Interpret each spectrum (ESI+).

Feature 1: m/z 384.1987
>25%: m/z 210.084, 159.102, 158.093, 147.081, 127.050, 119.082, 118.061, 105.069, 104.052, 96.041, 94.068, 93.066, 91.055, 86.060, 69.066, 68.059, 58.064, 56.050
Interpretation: By mass alone: 91.055 C7H7+, 86.060 C4H8NO+, 58.064 C3H8N+, 56.050 C3H6N+. No formula scored well. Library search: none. Eluted at 61 s.

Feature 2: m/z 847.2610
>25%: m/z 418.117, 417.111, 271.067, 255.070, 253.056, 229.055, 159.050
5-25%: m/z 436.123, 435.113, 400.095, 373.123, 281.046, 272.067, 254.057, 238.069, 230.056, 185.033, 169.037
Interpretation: Best ion formula, uncertain: C40H40N8NaO12+. Estimated probability 0.59. Eluted at 74 s.

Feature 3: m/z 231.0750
>25%: m/z 135.065, 129.065, 128.061, 120.041, 101.038 [C8H5+], 92.049 [C6H6N+], 92.024, 89.037 [C7H5+], 76.028, 65.035, 64.019 [C4H2N+], 55.055 [C4H7+]
5-25%: m/z 119.031, 116.047, 90.038, 77.036, 75.023, 55.932
Interpretation: Likely formula C12H10N2O3 ([M+H]+, ion C12H11N2O3+). This scan alone may not settle the call. Estimated probability 0.73. Eluted at 78 s.
Structure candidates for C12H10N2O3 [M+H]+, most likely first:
- N-[4-(2,5-dioxopyrrol-1-yl)phenyl]acetamide, CC(=O)Nc1ccc(N2C(=O)C=CC2=O)cc1: 11%
- not listed: 89%

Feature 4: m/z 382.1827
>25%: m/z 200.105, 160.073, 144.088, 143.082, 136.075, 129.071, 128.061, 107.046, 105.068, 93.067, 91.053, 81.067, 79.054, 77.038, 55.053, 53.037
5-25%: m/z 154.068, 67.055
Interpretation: By mass alone: 79.054 C6H7+, 67.055 C5H7+, 55.053 C4H7+. No formula scored well. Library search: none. Eluted at 80 s.

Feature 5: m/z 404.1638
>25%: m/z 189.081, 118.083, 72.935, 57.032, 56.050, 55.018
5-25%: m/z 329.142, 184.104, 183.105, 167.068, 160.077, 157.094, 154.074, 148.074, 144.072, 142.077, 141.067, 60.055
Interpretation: By mass alone: 57.032 C3H5O+, 56.050 C3H6N+, 55.018 C3H3O+. No formula scored well. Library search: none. Eluted at 80 s.

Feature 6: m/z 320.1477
>25%: m/z 115.054 [C9H7+], 106.062, 91.053 [C7H7+], 79.053 [C6H7+], 77.037 [C6H5+], 71.049 [C4H7O+]
5-25%: m/z 131.078, 131.047, 130.064 [C9H8N+], 128.059, 122.057, 120.079 [C8H10N+], 117.065, 116.061, 94.063 [C6H8N+], 80.047, 65.036, 55.053 [C4H7+]
Interpretation: Likely formula C17H21NO5 ([M+H]+, ion C17H22NO5+). Estimated probability 0.73. Eluted at 82 s.

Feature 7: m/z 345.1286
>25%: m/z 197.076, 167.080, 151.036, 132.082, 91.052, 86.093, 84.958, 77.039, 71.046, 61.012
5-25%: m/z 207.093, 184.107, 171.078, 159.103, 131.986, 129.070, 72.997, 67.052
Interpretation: Ion formula C17H22NaO6+; adduct and structure open. Another ion of the same compound would help confirm this. Eluted at 94 s.

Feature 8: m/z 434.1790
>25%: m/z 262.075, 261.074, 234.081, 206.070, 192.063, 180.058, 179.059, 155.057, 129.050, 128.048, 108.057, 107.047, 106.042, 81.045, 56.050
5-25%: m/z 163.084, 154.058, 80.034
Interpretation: By mass alone: 81.045 C4H5N2+, 56.050 C3H6N+. No formula scored well. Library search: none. Eluted at 94 s.

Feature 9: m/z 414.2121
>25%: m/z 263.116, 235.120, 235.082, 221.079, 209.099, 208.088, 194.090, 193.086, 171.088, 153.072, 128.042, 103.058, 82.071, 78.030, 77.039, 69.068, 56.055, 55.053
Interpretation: By mass alone: 55.053 C4H7+. No formula scored well. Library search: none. Eluted at 101 s.

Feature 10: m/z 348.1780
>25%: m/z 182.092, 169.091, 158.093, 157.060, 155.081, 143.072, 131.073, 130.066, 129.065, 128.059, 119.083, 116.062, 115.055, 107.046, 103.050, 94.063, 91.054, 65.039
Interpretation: Best ion formula, uncertain: C19H26NO5+. This scan alone may not settle the call. Much of the strong signal is not assigned to this ion. Eluted at 102 s.

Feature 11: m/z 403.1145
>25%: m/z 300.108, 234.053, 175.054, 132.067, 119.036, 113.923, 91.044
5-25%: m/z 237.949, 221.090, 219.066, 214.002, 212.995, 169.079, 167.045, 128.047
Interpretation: Candidate ion formulas, none certain: C16H23N2O8S+ (score 0.13, explains 87%). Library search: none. Eluted at 118 s.

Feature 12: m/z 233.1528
>25%: m/z 115.054 [C9H7+], 91.053 [C7H7+], 77.039 [C6H5+], 65.037 [C5H5+]
5-25%: m/z 141.068, 128.061, 127.052, 126.044, 108.054, 106.073, 105.064, 102.044, 79.054 [C6H7+], 78.044, 55.053 [C4H7+], 53.037 [C4H5+], 52.025, 51.022 [C4H3+]
Interpretation: Likely formula C15H20O2 ([M+H]+, ion C15H21O2+). This scan alone may not settle the call. Estimated probability 0.89. Eluted at 136 s.

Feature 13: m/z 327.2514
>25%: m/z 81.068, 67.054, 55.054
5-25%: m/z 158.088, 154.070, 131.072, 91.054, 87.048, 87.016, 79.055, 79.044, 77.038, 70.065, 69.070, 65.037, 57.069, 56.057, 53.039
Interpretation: By mass alone: 79.055 C6H7+, 70.065 C4H8N+, 69.070 C5H9+, 57.069 C4H9+, 55.054 C4H7+, 53.039 C4H5+. No formula scored well. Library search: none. Eluted at 138 s.

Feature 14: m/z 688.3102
>25%: m/z 200.105 [C13H14NO+], 174.090 [C11H12NO+], 162.088 [C5H12N3O3+], 161.082, 144.079 [C10H10N+], 119.048 [C8H7O+], 105.069 [C8H9+], 91.053 [C7H7+], 83.047, 71.049 [C4H7O+], 55.054 [C4H7+]
5-25%: m/z 199.091 [C5H15N2O6+], 190.082 [C6H12N3O4+], 184.074, 181.087, 158.093 [C6H12N3O2+], 156.075 [C6H10N3O2+], 95.049 [C6H7O+]
Interpretation: Best ion formula, uncertain: C40H42N5O6+. Estimated probability 0.57. Eluted at 147 s.

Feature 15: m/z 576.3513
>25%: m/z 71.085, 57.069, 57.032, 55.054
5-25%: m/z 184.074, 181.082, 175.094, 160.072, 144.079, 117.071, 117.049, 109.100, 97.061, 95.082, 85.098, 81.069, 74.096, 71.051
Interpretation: By mass alone: 74.096 C4H12N+, 71.085 C5H11+, 57.069 C4H9+, 57.032 C3H5O+, 55.054 C4H7+. No formula scored well. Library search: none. Eluted at 165 s.

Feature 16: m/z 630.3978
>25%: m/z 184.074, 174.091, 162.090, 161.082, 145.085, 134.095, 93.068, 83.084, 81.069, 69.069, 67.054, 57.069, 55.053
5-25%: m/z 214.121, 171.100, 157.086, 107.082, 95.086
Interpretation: By mass alone: 95.086 C7H11+, 83.084 C6H11+, 69.069 C5H9+, 57.069 C4H9+, 55.053 C4H7+. No formula scored well. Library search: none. Eluted at 177 s.

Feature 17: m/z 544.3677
>25%: m/z 514.322 [C36H40N3+ (C2H6 lost)], 498.283, 356.222, 355.211, 341.200 [C24H25N2+], 199.134, 198.126 [C14H16N+], 184.110 [C13H14N+], 158.093
5-25%: m/z 528.337 [C37H42N3+ (CH4 lost)], 512.294, 499.292, 372.243 [C25H30N3+], 371.242, 357.230 [C25H29N2+], 315.183 [C22H23N2+], 174.125, 170.091
Interpretation: Best ion formula, uncertain: C38H46N3+. Estimated probability 0.68. Eluted at 180 s.
Structure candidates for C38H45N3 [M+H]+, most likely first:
- CC1=CC(C)(C)Nc2ccc(Cc3cc(Cc4ccc5c(c4)C(C)=CC(C)(C)N5)c4c(c3)C(C)=CC(C)(C)N4)cc21: 11%
- CC1=CC(C)(C)Nc2ccc(C(C)(c3ccc4c(c3)C(C)=CC(C)(C)N4)c3ccc4c(c3)C(C)=CC(C)(C)N4)cc21 (in silico): 10%
- not listed: 79%

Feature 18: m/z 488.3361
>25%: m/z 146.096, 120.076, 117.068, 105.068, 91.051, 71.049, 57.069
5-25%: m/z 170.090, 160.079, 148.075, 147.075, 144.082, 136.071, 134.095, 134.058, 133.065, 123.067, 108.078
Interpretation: By mass alone: 147.075 C5H11N2O3+, 57.069 C4H9+. No formula scored well. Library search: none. Eluted at 181 s.

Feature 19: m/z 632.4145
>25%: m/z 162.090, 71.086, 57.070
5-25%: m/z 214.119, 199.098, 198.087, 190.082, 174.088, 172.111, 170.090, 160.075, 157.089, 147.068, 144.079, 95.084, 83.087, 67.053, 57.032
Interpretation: By mass alone: 71.086 C5H11+, 57.070 C4H9+, 57.032 C3H5O+. Candidate ion formulas, none certain: C36H58NO8+ (score 0.27, explains 88%). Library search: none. Eluted at 183 s.

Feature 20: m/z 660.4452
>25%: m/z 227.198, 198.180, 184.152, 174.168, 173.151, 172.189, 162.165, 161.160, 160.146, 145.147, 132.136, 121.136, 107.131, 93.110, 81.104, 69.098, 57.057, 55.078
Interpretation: By mass alone: 132.136 C7H18NO+. No formula scored well. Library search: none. Eluted at 192 s.

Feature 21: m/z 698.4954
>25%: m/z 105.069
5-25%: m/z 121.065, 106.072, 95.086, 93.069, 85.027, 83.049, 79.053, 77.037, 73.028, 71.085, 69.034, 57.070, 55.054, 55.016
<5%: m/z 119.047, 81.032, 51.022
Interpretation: By mass alone: 95.086 C7H11+, 73.028 C3H5O2+, 71.085 C5H11+, 57.070 C4H9+, 55.054 C4H7+, 55.016 C3H3O+. No formula scored well. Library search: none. Eluted at 196 s.

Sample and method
Species: Antarctic bacteria
Instrument: Agilent QTOF
Preparation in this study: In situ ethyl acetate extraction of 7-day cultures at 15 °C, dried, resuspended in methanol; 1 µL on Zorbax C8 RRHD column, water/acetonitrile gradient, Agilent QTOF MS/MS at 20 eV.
This injection: medium: ES
Project: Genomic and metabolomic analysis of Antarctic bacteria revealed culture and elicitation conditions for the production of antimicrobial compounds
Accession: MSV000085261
